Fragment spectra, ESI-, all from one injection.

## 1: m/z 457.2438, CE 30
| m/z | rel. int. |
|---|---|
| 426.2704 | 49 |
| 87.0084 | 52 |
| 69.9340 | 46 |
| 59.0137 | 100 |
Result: Ion formula probably C23H37O9-. (p = 0.59) The spectrum may be mixed. It comes off at 27.4 min.
Peak assignments: m/z 87.0084 C3H3O3-; m/z 59.0137 C2H3O2-

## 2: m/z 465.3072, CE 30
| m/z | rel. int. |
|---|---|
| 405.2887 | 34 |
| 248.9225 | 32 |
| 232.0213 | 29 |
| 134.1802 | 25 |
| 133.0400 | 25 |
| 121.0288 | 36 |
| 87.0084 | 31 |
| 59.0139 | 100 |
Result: No formula scored well. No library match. The spectrum may be mixed. It comes off at 26.4 min.

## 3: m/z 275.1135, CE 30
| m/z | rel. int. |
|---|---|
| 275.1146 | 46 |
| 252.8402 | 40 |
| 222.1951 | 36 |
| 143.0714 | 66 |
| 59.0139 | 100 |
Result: Ion formula probably C12H19O7-. (p = 0.90) The spectrum may be mixed. It comes off at 30.0 min.
Peak assignments: m/z 275.1146 C12H19O7- (precursor); m/z 143.0714 C7H11O3-; m/z 59.0139 C2H3O2-

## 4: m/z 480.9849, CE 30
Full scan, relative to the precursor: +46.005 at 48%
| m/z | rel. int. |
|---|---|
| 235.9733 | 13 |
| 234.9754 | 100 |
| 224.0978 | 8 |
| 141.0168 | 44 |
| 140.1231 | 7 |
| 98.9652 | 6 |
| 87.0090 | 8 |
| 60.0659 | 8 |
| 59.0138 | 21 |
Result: No formula scored well. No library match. It comes off at 26.4 min.

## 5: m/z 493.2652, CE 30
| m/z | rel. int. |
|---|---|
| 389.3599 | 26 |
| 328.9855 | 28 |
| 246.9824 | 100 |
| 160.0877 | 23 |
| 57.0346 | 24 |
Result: No formula scored well. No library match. The spectrum may be mixed. It comes off at 26.4 min.

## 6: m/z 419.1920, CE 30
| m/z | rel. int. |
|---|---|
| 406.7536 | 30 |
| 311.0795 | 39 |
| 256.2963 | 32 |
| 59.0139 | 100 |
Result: Ion formula probably C19H31O10-. This ion alone may not settle the call. Some main peaks are unassigned, so the spectrum may be mixed. The spectrum may be mixed. It comes off at 27.5 min.

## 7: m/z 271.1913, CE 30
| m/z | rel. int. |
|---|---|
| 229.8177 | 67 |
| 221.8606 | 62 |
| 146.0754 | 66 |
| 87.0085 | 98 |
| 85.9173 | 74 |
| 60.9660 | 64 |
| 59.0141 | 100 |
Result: Ion formula probably C15H27O4-. The spectrum may be mixed. It comes off at 27.0 min.

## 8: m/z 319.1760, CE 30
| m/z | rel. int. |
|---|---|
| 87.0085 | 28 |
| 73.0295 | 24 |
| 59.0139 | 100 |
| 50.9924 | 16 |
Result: The ion is C15H27O7-. A better scan would help confirm this. (p = 0.96) The spectrum may be mixed. It comes off at 29.7 min.
Peak assignments: m/z 87.0085 C3H3O3-; m/z 73.0295 C3H5O2-; m/z 59.0139 C2H3O2-

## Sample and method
Organism or sample type: Caenorhabditis elegans
MS platform: Thermo Orbitrap ID-X Tribrid
Preparation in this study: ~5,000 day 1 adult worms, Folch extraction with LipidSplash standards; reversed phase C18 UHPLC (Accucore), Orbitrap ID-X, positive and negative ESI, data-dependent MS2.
Time: day 1 adult
Medium: NGM plates with OP50, 51 mM NaCl
Genotype: wild type
Material: whole worms (day 1 adults)
Method: negative mode lipidomics, C18
Title: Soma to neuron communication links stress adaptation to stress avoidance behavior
